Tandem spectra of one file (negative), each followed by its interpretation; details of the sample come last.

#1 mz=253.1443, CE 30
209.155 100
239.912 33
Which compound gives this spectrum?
The ion is C14H21O4-. The spectrum may be mixed. Eluted at 29.5 min.
Fragment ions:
m/z 209.155 C13H21O2- (loss of CO2)

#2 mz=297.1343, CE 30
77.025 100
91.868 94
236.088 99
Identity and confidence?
Best ion formula, uncertain: C15H21O6-. This scan alone may not settle the call. The spectrum may be mixed. Eluted at 29.4 min.

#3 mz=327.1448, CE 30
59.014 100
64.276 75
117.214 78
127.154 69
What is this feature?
Best ion formula, uncertain: C16H23O7-. This scan alone may not settle the call. Some main peaks are unassigned, so the spectrum may be mixed. The spectrum may be mixed. Eluted at 29.4 min.

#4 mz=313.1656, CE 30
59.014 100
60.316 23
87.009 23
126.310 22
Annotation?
The ion is C16H25O6-. The spectrum may be mixed. Eluted at 29.4 min.
Fragment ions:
m/z 59.014 C2H3O2-
m/z 87.009 C3H3O3-

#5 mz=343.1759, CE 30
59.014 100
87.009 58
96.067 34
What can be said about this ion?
Best ion formula, uncertain: C17H27O7-. The spectrum may be mixed. Eluted at 29.4 min.
Fragment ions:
m/z 59.014 C2H3O2-
m/z 87.009 C3H3O3-

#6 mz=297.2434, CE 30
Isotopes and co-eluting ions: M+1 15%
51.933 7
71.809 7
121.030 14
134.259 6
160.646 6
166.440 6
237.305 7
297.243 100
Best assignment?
The ion is C18H33O3-. This scan alone may not settle the call. Eluted at 29.5 min.

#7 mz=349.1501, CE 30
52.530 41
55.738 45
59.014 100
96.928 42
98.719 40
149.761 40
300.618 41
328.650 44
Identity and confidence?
Best ion formula, uncertain: C15H25O9-. Some main peaks are unassigned, so the spectrum may be mixed. The spectrum may be mixed. Eluted at 29.4 min.

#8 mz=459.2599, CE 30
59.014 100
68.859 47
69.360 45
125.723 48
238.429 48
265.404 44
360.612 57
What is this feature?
Best ion formula, uncertain: C23H39O9-. This scan alone may not settle the call. Some main peaks are unassigned, so the spectrum may be mixed. The spectrum may be mixed. Eluted at 29.4 min.

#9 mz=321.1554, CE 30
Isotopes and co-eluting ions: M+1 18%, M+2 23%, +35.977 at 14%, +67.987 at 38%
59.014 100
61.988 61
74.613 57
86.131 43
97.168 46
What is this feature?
The ion is C14H25O8-. This scan alone may not settle the call. Some main peaks are unassigned, so the spectrum may be mixed. Eluted at 29.4 min.

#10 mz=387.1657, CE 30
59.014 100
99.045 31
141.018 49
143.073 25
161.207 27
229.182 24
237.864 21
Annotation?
The ion is C18H27O9-. This scan alone may not settle the call. The spectrum may be mixed. Eluted at 29.4 min.

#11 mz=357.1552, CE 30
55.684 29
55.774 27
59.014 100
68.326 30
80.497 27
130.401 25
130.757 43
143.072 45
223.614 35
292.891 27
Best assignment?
The ion is C17H25O8-. This scan alone may not settle the call. Some main peaks are unassigned, so the spectrum may be mixed. The spectrum may be mixed. Eluted at 29.4 min.

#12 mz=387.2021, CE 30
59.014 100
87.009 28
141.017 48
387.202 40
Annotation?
Best ion formula, uncertain: C19H31O8-. The spectrum may be mixed. Eluted at 29.4 min.
Fragment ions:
m/z 59.014 C2H3O2-
m/z 87.009 C3H3O3-
m/z 387.202 C19H31O8- (precursor)

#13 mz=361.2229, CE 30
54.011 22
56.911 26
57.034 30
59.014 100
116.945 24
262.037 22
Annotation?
Best ion formula, uncertain: C18H33O7-. This scan alone may not settle the call. The spectrum may be mixed. Eluted at 29.4 min.
Fragment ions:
m/z 57.034 C3H5O-
m/z 59.014 C2H3O2-

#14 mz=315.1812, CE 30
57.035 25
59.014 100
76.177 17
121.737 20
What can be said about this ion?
The ion is C16H27O6-. The spectrum may be mixed. Eluted at 29.4 min.
Fragment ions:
m/z 57.035 C3H5O-
m/z 59.014 C2H3O2-

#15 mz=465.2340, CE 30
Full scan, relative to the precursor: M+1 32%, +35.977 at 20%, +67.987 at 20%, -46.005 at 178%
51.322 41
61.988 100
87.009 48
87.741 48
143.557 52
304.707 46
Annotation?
Best ion formula, uncertain: C21H37O11-. Another ion of the same compound would help confirm this. Some main peaks are unassigned, so the spectrum may be mixed. Eluted at 29.4 min.

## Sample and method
Organism: Caenorhabditis elegans
Instrument: Thermo Orbitrap ID-X Tribrid
Study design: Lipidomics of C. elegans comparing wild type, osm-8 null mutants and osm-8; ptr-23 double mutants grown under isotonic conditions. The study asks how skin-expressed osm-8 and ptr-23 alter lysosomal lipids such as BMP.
Method: negative mode lipidomics, C18
Time: day 1 adult
Medium: NGM plates with OP50, 51 mM NaCl
Material: whole worms (day 1 adults)
Genotype: osm-8(dr170) mutant
Study: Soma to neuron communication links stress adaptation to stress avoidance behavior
